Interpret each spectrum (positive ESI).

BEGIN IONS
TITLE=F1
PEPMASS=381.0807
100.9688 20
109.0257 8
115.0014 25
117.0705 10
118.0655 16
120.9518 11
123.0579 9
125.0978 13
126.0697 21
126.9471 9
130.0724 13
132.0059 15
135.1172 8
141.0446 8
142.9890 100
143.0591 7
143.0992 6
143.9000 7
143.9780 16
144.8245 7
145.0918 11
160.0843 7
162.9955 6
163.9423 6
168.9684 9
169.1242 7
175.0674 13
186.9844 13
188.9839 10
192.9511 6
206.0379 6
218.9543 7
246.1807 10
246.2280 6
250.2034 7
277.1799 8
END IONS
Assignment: Fragments with one fitting formula: 141.0446 C9H5N2+, 135.1172 C10H15+, 118.0655 C8H8N+. Formula: undetermined. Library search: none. Eluted at 16.2 min.

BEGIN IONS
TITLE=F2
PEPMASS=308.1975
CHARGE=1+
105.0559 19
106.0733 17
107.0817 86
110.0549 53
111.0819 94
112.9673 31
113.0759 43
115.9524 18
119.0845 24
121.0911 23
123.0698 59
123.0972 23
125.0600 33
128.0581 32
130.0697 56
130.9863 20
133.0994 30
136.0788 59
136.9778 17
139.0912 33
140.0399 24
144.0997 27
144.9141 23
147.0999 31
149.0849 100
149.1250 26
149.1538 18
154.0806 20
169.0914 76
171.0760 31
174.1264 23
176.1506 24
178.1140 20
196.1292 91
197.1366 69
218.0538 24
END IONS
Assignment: Fragments with one fitting formula: 125.0600 C7H9O2+, 107.0817 C3H11N2O2+. Formula: undetermined. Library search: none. Eluted at 16.2 min.

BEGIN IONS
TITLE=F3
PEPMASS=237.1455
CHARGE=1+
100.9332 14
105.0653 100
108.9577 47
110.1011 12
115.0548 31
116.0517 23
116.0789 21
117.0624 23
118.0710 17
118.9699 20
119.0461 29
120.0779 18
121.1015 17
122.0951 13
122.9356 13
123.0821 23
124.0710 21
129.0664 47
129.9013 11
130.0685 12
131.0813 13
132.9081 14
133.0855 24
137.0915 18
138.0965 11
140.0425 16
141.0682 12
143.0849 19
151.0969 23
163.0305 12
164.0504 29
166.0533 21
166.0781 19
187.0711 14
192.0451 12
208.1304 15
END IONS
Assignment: Fragments with one fitting formula: 151.0969 C6H15O4+, 131.0813 C5H11N2O2+. Formula: undetermined. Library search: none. Eluted at 16.3 min.

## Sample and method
Listed for the study as a whole: rat, mouse
Acquired on: 6530 QTOF/MS
Preparation in this study: Plasma samples from orally dosed animals analysed by LC-MS/MS on an Agilent 6530 QTOF.
Sample: time: 4 h; material: plasma
Study: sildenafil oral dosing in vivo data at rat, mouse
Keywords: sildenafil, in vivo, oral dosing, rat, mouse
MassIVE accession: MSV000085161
